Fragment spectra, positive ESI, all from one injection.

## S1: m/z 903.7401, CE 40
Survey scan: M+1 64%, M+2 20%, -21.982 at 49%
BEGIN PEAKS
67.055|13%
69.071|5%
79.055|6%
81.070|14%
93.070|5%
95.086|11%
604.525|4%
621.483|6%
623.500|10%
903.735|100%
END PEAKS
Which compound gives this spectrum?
Fragments with one fitting formula: 95.086 C7H11+, 93.070 C7H9+, 81.070 C6H9+, 79.055 C6H7+, 69.071 C5H9+, 67.055 C5H7+. No formula scored well. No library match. RT = 952 s

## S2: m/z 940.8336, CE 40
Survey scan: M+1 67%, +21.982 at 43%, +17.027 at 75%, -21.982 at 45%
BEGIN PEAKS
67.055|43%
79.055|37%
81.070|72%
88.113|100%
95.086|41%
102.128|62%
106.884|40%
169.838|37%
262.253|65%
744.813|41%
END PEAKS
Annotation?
Best ion formula, uncertain: C60H110NO6+. (p = 0.89). RT = 959 s.
Peak assignments: 67.055 C5H7+; 79.055 C6H7+; 81.070 C6H9+; 95.086 C7H11+; 262.253 C18H32N+

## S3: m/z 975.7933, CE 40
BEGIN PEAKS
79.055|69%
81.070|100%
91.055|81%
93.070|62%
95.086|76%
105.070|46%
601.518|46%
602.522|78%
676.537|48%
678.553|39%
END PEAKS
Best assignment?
Fragments with one fitting formula: 105.070 C8H9+, 95.086 C7H11+, 93.070 C7H9+, 91.055 C7H7+, 81.070 C6H9+, 79.055 C6H7+. Commonly read as 91.055 (benzyl or tropylium), though other structures fit. No formula scored well. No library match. The spectrum may be mixed. RT = 950 s

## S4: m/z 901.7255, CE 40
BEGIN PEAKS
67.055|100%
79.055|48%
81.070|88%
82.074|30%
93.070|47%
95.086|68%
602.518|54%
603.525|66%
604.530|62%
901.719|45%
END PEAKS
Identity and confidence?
Best ion formula, uncertain: C57H98NaO6+. The spectrum may be mixed. RT = 955 s.
Peak assignments: 67.055 C5H7+; 79.055 C6H7+; 81.070 C6H9+; 93.070 C7H9+; 95.086 C7H11+; 901.719 C57H98NaO6+ (precursor)

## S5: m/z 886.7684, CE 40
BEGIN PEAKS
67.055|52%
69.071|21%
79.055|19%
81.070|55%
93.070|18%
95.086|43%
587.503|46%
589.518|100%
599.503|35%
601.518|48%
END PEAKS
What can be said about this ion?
Fragments with one fitting formula: 95.086 C7H11+, 93.070 C7H9+, 81.070 C6H9+, 79.055 C6H7+, 69.071 C5H9+, 67.055 C5H7+. No formula scored well. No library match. The spectrum may be mixed. RT = 959 s

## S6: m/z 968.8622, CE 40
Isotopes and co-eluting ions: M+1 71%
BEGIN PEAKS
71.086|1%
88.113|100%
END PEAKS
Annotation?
Best ion formula, uncertain: C62H114NO6+. Class: Glycerolipids. (p = 0.82). RT = 951 s

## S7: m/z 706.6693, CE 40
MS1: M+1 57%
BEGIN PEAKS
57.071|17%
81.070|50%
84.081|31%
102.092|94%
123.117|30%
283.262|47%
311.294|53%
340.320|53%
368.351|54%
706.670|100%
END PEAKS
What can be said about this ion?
Tentative formulas, best first: C45H88NO4+ 0.86. If C45H88NO4+: main product ions: 368.351 C23H46NO2+, 340.320 C21H42NO2+, 311.294 C20H39O2+, 283.262 C18H35O2+, 123.117 C9H15+, 81.070 C6H9+, 57.071 C4H9+. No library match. RT = 953 s

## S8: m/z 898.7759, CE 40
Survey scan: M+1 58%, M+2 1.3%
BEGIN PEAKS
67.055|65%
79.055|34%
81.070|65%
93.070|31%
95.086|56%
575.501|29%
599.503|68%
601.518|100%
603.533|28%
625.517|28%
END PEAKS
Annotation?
Best ion formula, uncertain: C57H102NO6+. RT = 954 s

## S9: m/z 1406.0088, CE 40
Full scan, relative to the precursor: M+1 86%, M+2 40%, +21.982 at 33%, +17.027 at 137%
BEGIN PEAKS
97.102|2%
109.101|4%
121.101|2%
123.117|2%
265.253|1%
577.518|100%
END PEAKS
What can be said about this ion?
Composition C77H147O17P2+; not identified further. This ion alone may not settle the call. Much of the strong signal is not assigned to this ion. RT = 957 s

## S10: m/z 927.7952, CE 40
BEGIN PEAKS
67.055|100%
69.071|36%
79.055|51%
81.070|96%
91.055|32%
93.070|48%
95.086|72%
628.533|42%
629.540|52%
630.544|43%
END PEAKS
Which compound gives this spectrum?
Fragments with one fitting formula: 95.086 C7H11+, 93.070 C7H9+, 91.055 C7H7+, 81.070 C6H9+, 79.055 C6H7+, 69.071 C5H9+, 67.055 C5H7+. Commonly read as 91.055 (benzyl or tropylium), though other structures fit. No formula scored well. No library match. The spectrum may be mixed. RT = 953 s

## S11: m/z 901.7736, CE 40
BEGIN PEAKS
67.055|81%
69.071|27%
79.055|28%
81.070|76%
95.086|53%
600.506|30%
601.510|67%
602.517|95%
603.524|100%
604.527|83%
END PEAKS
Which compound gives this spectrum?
Fragments with one fitting formula: 95.086 C7H11+, 81.070 C6H9+, 79.055 C6H7+, 69.071 C5H9+, 67.055 C5H7+. No formula scored well. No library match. The spectrum may be mixed. RT = 951 s

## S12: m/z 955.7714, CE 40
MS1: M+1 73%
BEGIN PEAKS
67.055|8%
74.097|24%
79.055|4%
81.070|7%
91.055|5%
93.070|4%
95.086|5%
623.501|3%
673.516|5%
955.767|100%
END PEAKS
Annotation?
Fragments with one fitting formula: 95.086 C7H11+, 93.070 C7H9+, 91.055 C7H7+, 81.070 C6H9+, 79.055 C6H7+, 74.097 C4H12N+, 67.055 C5H7+. Commonly read as 91.055 (benzyl or tropylium), though other structures fit. No formula scored well. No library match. RT = 959 s

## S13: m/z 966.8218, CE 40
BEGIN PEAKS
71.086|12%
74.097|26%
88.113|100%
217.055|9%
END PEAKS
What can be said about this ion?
Best ion formula, uncertain: C62H110NO6+. What was isolated is the M+2 isotope of that ion. (p = 0.55) The spectrum may be mixed. RT = 958 s

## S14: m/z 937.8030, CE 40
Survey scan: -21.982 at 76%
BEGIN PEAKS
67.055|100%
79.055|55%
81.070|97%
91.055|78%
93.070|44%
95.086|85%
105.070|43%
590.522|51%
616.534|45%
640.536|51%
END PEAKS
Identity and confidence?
Fragments with one fitting formula: 105.070 C8H9+, 95.086 C7H11+, 93.070 C7H9+, 91.055 C7H7+, 81.070 C6H9+, 79.055 C6H7+, 67.055 C5H7+. Commonly read as 91.055 (benzyl or tropylium), though other structures fit. No formula scored well. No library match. RT = 955 s

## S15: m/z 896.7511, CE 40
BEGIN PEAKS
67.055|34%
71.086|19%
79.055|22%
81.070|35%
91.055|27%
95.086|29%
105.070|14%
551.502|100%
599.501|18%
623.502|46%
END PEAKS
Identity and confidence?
Fragments with one fitting formula: 105.070 C8H9+, 95.086 C7H11+, 91.055 C7H7+, 81.070 C6H9+, 79.055 C6H7+, 71.086 C5H11+, 67.055 C5H7+. Commonly read as 91.055 (benzyl or tropylium), though other structures fit. No formula scored well. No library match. The spectrum may be mixed. RT = 958 s

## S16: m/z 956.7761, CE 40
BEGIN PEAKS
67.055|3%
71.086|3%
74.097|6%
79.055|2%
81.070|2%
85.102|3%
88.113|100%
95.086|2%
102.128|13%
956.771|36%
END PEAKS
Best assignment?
Composition C61H104NaO6+; not identified further. What was isolated is the M+1 isotope of that ion. The spectrum may be mixed. RT = 960 s

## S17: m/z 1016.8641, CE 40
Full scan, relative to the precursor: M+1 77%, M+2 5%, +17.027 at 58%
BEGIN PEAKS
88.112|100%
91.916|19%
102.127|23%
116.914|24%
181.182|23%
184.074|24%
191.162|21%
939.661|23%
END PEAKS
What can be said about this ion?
Best ion formula, uncertain: C66H114NO6+. (p = 0.69). RT = 949 s.
Peak assignments: 88.112 C5H14N+; 102.127 C6H16N+; 184.074 C9H12O4+•

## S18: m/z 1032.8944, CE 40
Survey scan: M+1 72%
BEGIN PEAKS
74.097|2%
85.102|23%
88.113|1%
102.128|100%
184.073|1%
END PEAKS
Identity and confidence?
Best ion formula, uncertain: C67H118NO6+. Class: Glycerolipids. (p = 0.81). RT = 957 s.
Peak assignments: 85.102 C6H13+

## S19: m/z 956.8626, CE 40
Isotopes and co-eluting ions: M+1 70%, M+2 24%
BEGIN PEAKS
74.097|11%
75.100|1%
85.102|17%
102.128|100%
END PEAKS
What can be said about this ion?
Best ion formula, uncertain: C61H114NO6+. (p = 0.88). RT = 951 s.
Peak assignments: 85.102 C6H13+

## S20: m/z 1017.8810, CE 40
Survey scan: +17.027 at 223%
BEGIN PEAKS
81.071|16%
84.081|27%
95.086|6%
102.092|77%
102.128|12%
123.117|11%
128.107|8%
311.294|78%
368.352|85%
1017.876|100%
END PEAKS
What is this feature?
Fragments with one fitting formula: 123.117 C9H15+, 102.128 C6H16N+, 95.086 C7H11+, 84.081 C5H10N+, 81.071 C6H9+. Commonly read as 84.081 (lysine or pipecolate immonium), though other structures fit. No formula scored well. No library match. RT = 961 s

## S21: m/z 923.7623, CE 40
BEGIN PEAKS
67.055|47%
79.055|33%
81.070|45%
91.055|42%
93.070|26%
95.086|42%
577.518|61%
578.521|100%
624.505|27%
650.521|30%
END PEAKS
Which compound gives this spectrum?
Fragments with one fitting formula: 95.086 C7H11+, 93.070 C7H9+, 91.055 C7H7+, 81.070 C6H9+, 79.055 C6H7+, 67.055 C5H7+. Commonly read as 91.055 (benzyl or tropylium), though other structures fit. No formula scored well. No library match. The spectrum may be mixed. RT = 953 s

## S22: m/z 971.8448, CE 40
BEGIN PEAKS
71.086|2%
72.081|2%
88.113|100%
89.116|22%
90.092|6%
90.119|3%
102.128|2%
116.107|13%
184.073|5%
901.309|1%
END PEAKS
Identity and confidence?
Fragments with one fitting formula: 90.092 C4H12NO+, 88.113 C5H14N+. No formula scored well. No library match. The spectrum may be mixed. RT = 953 s

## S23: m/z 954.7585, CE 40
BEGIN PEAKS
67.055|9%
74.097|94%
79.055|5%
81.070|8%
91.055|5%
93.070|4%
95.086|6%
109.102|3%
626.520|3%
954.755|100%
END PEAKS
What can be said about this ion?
Composition C61H102NaO6+; not identified further. What was isolated is the M+1 isotope of that ion. The spectrum may be mixed. RT = 955 s

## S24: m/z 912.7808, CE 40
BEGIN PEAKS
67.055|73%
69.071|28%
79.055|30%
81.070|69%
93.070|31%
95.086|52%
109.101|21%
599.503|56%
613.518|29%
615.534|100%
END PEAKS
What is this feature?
Fragments with one fitting formula: 109.101 C8H13+, 95.086 C7H11+, 93.070 C7H9+, 81.070 C6H9+, 79.055 C6H7+, 69.071 C5H9+, 67.055 C5H7+. No formula scored well. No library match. The spectrum may be mixed. RT = 962 s

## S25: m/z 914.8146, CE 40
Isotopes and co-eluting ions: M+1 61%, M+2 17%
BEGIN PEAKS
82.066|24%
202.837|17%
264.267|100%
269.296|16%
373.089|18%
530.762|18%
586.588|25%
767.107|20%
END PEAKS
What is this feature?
Best ion formula, uncertain: C58H108NO6+. A better scan would help confirm this. RT = 952 s

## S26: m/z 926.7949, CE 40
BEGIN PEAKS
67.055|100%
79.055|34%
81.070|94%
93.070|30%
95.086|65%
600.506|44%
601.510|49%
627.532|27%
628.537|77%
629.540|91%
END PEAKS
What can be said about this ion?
Fragments with one fitting formula: 95.086 C7H11+, 93.070 C7H9+, 81.070 C6H9+, 79.055 C6H7+, 67.055 C5H7+. No formula scored well. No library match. The spectrum may be mixed. RT = 951 s

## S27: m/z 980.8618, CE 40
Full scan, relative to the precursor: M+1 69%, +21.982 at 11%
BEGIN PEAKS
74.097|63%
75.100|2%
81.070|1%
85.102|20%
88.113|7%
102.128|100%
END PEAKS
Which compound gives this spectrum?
Composition C63H114NO6+; not identified further. Class: Glycerolipids. A better scan would help confirm this. (p = 0.92). RT = 955 s.
Peak assignments: 85.102 C6H13+

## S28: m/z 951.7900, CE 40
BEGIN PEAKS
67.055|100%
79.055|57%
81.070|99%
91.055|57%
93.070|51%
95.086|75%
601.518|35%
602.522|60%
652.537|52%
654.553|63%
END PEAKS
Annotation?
Fragments with one fitting formula: 95.086 C7H11+, 93.070 C7H9+, 91.055 C7H7+, 81.070 C6H9+, 79.055 C6H7+, 67.055 C5H7+. Commonly read as 91.055 (benzyl or tropylium), though other structures fit. No formula scored well. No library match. The spectrum may be mixed. RT = 957 s

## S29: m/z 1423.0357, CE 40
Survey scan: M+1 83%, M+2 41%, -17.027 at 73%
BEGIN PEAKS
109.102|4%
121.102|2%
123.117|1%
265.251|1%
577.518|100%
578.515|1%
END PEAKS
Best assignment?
Composition C77H150NO17P2+; not identified further. Much of the strong signal is not assigned to this ion. RT = 957 s

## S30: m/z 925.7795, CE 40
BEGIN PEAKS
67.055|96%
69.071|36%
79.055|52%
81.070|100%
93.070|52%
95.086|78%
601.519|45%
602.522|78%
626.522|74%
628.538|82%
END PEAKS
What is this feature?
Fragments with one fitting formula: 95.086 C7H11+, 93.070 C7H9+, 81.070 C6H9+, 79.055 C6H7+, 69.071 C5H9+, 67.055 C5H7+. No formula scored well. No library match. RT = 956 s

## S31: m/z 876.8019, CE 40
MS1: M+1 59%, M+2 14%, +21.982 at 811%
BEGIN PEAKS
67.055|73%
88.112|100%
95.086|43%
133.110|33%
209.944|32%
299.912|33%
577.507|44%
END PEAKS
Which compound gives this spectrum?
Best ion formula, uncertain: C55H106NO6+. (p = 0.86). RT = 959 s.
Peak assignments: 67.055 C5H7+; 88.112 C5H14N+; 95.086 C7H11+; 577.507 C36H67NO4+•

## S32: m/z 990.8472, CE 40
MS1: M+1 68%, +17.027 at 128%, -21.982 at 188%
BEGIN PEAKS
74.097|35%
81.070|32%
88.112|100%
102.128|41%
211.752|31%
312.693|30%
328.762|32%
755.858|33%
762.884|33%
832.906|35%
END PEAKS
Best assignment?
Best ion formula, uncertain: C62H113NNaO6+. This ion alone may not settle the call. (p = 0.78). RT = 954 s.
Peak assignments: 74.097 C4H12N+; 81.070 C6H9+; 88.112 C5H14N+; 102.128 C6H16N+

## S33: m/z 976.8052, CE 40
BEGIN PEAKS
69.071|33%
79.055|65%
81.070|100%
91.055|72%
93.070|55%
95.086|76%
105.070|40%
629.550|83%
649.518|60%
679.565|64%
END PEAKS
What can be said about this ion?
Fragments with one fitting formula: 105.070 C8H9+, 95.086 C7H11+, 93.070 C7H9+, 91.055 C7H7+, 81.070 C6H9+, 79.055 C6H7+, 69.071 C5H9+. Commonly read as 91.055 (benzyl or tropylium), though other structures fit. No formula scored well. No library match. The spectrum may be mixed. RT = 961 s

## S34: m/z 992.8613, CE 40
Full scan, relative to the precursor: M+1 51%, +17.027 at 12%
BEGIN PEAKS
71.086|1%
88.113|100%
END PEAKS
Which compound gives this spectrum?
Best ion formula, uncertain: C64H114NO6+. (p = 0.74). RT = 953 s

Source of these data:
Organism: Mus musculus
Mass spectrometer: Thermo Q Exactive Plus Orbitrap
Material: heart
Time: 3 days post-surgery
Method: positive ion mode, reversed phase C18
Genotype: Fgf21 floxed control (wild type)
Treatment: transverse aortic constriction
Sample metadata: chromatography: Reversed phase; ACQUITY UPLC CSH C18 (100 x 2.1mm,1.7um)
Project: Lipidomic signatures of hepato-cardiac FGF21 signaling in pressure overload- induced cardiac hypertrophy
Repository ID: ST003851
